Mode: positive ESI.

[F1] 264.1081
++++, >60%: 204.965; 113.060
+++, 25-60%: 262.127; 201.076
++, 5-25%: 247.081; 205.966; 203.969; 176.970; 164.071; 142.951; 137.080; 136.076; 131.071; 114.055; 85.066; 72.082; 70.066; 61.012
Low-mass fragments fit 131.071 C6H11O3+, 114.055 C5H8NO2+, 113.060 C6H9O2+, 85.066 C5H9O+, 72.082 C4H10N+, 70.066 C4H8N+. Eluted at 137 s.

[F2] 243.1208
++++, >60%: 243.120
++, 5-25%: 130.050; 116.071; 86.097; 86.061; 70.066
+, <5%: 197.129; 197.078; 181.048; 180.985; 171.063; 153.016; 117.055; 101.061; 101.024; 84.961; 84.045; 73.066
Low-mass fragments fit 117.055 C5H9O3+, 101.061 C5H9O2+, 86.097 C5H12N+, 86.061 C4H8NO+, 84.045 C4H6NO+, 73.066 C4H9O+, 70.066 C4H8N+. Eluted at 128 s.

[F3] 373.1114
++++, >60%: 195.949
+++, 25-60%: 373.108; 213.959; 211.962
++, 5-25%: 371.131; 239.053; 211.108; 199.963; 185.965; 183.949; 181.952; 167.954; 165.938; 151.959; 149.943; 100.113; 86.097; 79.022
Reads as iron adduct ion (FeC14H27N3O3S+). Estimated probability 0.62. Eluted at 137 s.

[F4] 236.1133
++++, >60%: 158.060
+++, 25-60%: 201.076 [C9H13O5+ (H2O + NH3 lost)]; 101.060 [C5H9O2+]; 73.066 [C4H9O+]
++, 5-25%: 217.098; 193.002; 176.970; 175.087; 174.991; 159.064; 146.060; 129.055 [C6H9O3+]; 121.065; 120.081; 113.060 [C6H9O2+]; 105.038; 101.024 [C4H5O3+]; 97.029 [C5H5O2+]
C9H18NO6+; most likely C9H14O6 as [M+NH4]+. No structure assigned. A better scan would help confirm this. Estimated probability 0.82. Eluted at 131 s.

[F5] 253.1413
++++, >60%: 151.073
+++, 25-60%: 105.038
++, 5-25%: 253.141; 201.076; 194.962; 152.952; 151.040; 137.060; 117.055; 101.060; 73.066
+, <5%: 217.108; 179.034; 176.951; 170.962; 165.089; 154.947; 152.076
Low-mass fragments fit 117.055 C5H9O3+, 101.060 C5H9O2+, 73.066 C4H9O+. Eluted at 131 s.

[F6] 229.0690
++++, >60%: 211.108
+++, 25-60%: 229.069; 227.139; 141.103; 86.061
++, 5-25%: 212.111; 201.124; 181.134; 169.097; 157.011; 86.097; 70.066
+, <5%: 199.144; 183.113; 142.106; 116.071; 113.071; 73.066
Low-mass fragments fit 86.061 C4H8NO+, 70.066 C4H8N+. Eluted at 134 s.

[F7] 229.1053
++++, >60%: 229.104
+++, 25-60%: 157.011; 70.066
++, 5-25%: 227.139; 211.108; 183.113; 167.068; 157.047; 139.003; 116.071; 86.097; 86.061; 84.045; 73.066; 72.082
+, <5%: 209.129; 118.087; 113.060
Low-mass fragments fit 118.087 C5H12NO2+, 86.097 C5H12N+, 86.061 C4H8NO+, 84.045 C4H6NO+, 73.066 C4H9O+, 72.082 C4H10N+, 70.066 C4H8N+. Eluted at 128 s.

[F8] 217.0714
++++, >60%: 117.055 [C5H9O3+]; 101.024 [C4H5O3+]; 99.045 [C5H7O2+]
+++, 25-60%: 158.060; 86.061; 73.066 [C4H9O+]
++, 5-25%: 217.072 [C9H13O6+ (precursor)]; 159.007; 155.070 [C8H11O3+ (CH2O3 lost)]; 145.050 [C6H9O4+ (C3H4O2 lost)]; 127.039 [C6H7O3+ (C3H6O3 lost)]; 101.060 [C5H9O2+]; 87.045 [C4H7O2+]; 84.045; 75.045 [C3H7O2+]; 73.029 [C3H5O2+]; 71.050 [C4H7O+]; 57.035 [C3H5O+]
C9H13O6+; most likely C9H12O6 as [M+H]+. No structure assigned. Estimated probability 0.80. Eluted at 133 s.

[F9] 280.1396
++++, >60%: 221.045; 129.055 [C6H9O3+]; 117.055 [C5H9O3+]
+++, 25-60%: 247.081; 245.066; 199.060 [C9H11O5+ (C2H11NO2 lost)]; 180.984; 179.034; 162.974; 147.006; 136.076; 131.071 [C6H11O3+]; 130.050; 105.038; 101.060 [C5H9O2+]; 79.022
++, 5-25%: 145.050 [C6H9O4+]; 101.024 [C4H5O3+]
Ion formula probably C11H22NO7+. A better scan would help confirm this. Estimated probability 0.85. Eluted at 136 s.

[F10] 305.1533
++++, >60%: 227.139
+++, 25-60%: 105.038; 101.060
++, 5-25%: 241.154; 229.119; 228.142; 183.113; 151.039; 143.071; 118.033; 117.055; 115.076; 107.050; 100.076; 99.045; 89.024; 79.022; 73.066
Low-mass fragments fit 117.055 C5H9O3+, 115.076 C6H11O2+, 107.050 C7H7O+, 101.060 C5H9O2+, 100.076 C5H10NO+, 99.045 C5H7O2+, 89.024 C3H5O3+, 73.066 C4H9O+. Ranked ion formulas (unconfirmed): C13H25N2O4S+ (100% of fragment height). Eluted at 131 s.

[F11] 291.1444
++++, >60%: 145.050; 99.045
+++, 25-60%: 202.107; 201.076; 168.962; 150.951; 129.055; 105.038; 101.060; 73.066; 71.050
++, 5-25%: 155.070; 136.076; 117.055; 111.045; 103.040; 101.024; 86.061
Low-mass fragments fit 136.076 C8H10NO+, 129.055 C6H9O3+, 117.055 C5H9O3+, 111.045 C6H7O2+, 103.040 C4H7O3+, 101.060 C5H9O2+, 101.024 C4H5O3+, 99.045 C5H7O2+, 86.061 C4H8NO+, 73.066 C4H9O+, 71.050 C4H7O+. Eluted at 127 s.

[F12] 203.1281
++++, >60%: 130.050; 113.060 [C6H9O2+ (C4H10O2 lost)]; 85.066 [C5H9O+]; 73.066 [C4H9O+]
+++, 25-60%: 131.071 [C6H11O3+ (C4H8O lost)]; 131.034 [C5H7O4+ (C5H12 lost)]; 85.029 [C4H5O2+]; 84.045
++, 5-25%: 185.081; 144.102; 115.076 [C6H11O2+ (C4H8O2 lost)]; 114.063; 103.040 [C4H7O3+]; 101.060 [C5H9O2+]; 101.024 [C4H5O3+]; 86.069; 69.034 [C4H5O+]
+, <5%: 71.050 [C4H7O+]
Ion formula probably C10H19O4+. Estimated probability 0.79. Eluted at 128 s.

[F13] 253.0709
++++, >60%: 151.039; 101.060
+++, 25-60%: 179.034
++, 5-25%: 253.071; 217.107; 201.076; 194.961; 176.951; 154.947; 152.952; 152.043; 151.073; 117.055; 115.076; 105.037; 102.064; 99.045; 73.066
Ranked ion formulas (unconfirmed): C12H13O6+ (58% of fragment height). The first would be C12H12O6 as [M+H]+. Under C12H13O6+: fragment formulas: 179.034 C9H7O4+, 151.039 C8H7O3+, 117.055 C5H9O3+, 101.060 C5H9O2+, 99.045 C5H7O2+, 73.066 C4H9O+. Eluted at 127 s.

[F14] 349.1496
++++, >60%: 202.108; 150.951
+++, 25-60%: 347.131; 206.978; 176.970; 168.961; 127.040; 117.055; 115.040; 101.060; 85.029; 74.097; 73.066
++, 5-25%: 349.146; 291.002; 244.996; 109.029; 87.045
Low-mass fragments fit 127.040 C6H7O3+, 117.055 C5H9O3+, 115.040 C5H7O3+, 109.029 C6H5O2+, 101.060 C5H9O2+, 87.045 C4H7O2+, 85.029 C4H5O2+, 74.097 C4H12N+, 73.066 C4H9O+. Eluted at 127 s.

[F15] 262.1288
++++, >60%: 70.066 [C4H8N+]
+++, 25-60%: 245.091; 202.108 [C9H16NO4+ (C2H4O2 lost)]; 136.076 [C8H10NO+]; 128.107 [C7H14NO+]; 117.055 [C5H9O3+]
++, 5-25%: 262.128 [C11H20NO6+ (precursor)]; 220.118 [C9H18NO5+ (C2H2O lost)]; 203.969; 203.082; 202.969; 197.129; 155.082; 146.118 [C7H16NO2+]; 131.071 [C6H11O3+]; 120.081 [C8H10N+]; 107.050 [C7H7O+]; 90.056 [C3H8NO2+]
C11H20NO6+; most likely C11H19NO6 as [M+H]+. No structure assigned. A better scan would help confirm this. Estimated probability 0.72. Eluted at 126 s.

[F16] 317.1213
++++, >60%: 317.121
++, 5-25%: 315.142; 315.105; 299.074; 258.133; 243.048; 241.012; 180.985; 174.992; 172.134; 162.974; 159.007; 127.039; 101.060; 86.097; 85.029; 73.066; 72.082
Low-mass fragments fit 127.039 C6H7O3+, 101.060 C5H9O2+, 86.097 C5H12N+, 85.029 C4H5O2+, 73.066 C4H9O+, 72.082 C4H10N+. Eluted at 137 s.

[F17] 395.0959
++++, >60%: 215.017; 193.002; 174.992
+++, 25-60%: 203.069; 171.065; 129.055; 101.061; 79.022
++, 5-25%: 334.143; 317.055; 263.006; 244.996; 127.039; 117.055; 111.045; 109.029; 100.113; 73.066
Low-mass fragments fit 129.055 C6H9O3+, 117.055 C5H9O3+, 111.045 C6H7O2+, 109.029 C6H5O2+, 101.061 C5H9O2+, 100.113 C6H14N+, 73.066 C4H9O+. Eluted at 136 s.

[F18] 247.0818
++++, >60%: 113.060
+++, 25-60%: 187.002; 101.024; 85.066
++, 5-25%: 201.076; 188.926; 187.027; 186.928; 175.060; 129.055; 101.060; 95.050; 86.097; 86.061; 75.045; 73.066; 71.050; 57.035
Losses from the precursor: C6H10O4 to 101.024, C6H8O6 to 71.050. Low-mass fragments fit 129.055 C6H9O3+, 113.060 C6H9O2+, 101.060 C5H9O2+, 101.024 C4H5O3+, 95.050 C6H7O+, 86.061 C4H8NO+, 85.066 C5H9O+, 75.045 C3H7O2+, 73.066 C4H9O+, 71.050 C4H7O+. Eluted at 133 s.

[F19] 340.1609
++++, >60%: 143.071 [C7H11O3+]
+++, 25-60%: 189.076 [C8H13O5+]
++, 5-25%: 261.123; 232.977; 171.065 [C8H11O4+]; 144.074; 115.076 [C6H11O2+]; 101.060 [C5H9O2+]; 89.024 [C3H5O3+]; 73.066 [C4H9O+]
+, <5%: 260.972; 190.079; 178.966; 175.060; 150.951; 127.039; 117.055; 97.029
Ion formula probably C13H26NO9+. Another ion of the same compound would help confirm this. Estimated probability 0.52. Eluted at 130 s.

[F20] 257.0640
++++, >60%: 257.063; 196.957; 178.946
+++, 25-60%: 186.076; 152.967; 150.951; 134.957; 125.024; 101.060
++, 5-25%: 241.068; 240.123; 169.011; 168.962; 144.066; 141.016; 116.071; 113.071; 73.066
Low-mass fragments fit 101.060 C5H9O2+, 73.066 C4H9O+. Eluted at 133 s.

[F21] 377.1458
++++, >60%: 377.145 [C17H21N4O6+ (precursor)]; 243.088
+++, 25-60%: 308.122
++, 5-25%: 375.123; 299.004; 244.118 [C11H18NO5+]; 244.091; 239.004; 202.985; 202.017; 181.086 [C10H13O3+]; 127.039 [C6H7O3+]; 117.055 [C5H9O3+]; 101.061 [C5H9O2+]; 100.113 [C6H14N+]; 99.045 [C5H7O2+]; 79.022; 69.035 [C4H5O+]
Tentatively Riboflavin, Cc1cc2nc3c(=O)[nH]c(=O)nc-3n(CC(O)C(O)C(O)CO)c2cc1C (C17H20N4O6, [M+H]+). Likely class: Pteridines and derivatives. Estimated probability 0.61. Eluted at 136 s.
Possible structures for C17H20N4O6 [M+H]+ (probability): Riboflavin, Cc1cc2nc3c(=O)[nH]c(=O)nc-3n(CC(O)C(O)C(O)CO)c2cc1C, p=61%; Cc1ccc2c(nc3c(=O)[nH]c(=O)nc-3n2CC(O)C(O)C(O)CO)c1C, p=10%; other, p=29%

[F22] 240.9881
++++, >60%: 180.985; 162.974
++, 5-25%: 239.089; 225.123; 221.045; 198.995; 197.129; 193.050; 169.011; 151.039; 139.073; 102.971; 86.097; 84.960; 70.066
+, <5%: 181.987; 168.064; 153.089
Unknown. Eluted at 136 s.

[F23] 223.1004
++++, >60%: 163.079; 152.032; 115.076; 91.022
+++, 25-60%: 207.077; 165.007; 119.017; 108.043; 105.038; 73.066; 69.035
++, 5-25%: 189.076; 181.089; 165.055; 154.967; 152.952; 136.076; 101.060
Losses from the precursor: C2H2O to 181.089, C2H4O2 to 163.079. Low-mass fragments fit 115.076 C6H11O2+, 101.060 C5H9O2+, 73.066 C4H9O+. Eluted at 126 s.

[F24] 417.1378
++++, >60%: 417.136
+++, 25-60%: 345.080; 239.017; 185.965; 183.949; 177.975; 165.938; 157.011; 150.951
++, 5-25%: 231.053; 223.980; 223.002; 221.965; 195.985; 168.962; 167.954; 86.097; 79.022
Low-mass fragments fit 86.097 C5H12N+. Eluted at 129 s.

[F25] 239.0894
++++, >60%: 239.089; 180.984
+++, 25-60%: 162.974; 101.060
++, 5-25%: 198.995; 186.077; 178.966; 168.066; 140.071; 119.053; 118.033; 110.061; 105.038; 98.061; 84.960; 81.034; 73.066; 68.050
Low-mass fragments fit 110.061 C6H8NO+, 101.060 C5H9O2+, 98.061 C5H8NO+, 81.034 C5H5O+, 73.066 C4H9O+, 68.050 C4H6N+. Eluted at 127 s.

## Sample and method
Organism: Fusarium fujikuroi
Acquired on: Q Exactive
Material: culture extract
Medium: low-nitrogen ICI medium (6 mM NH4NO3)
Treatment: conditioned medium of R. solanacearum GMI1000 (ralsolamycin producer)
Project: Fusarium
Tags: Co-Culture 10% ICI 100% ICI
MassIVE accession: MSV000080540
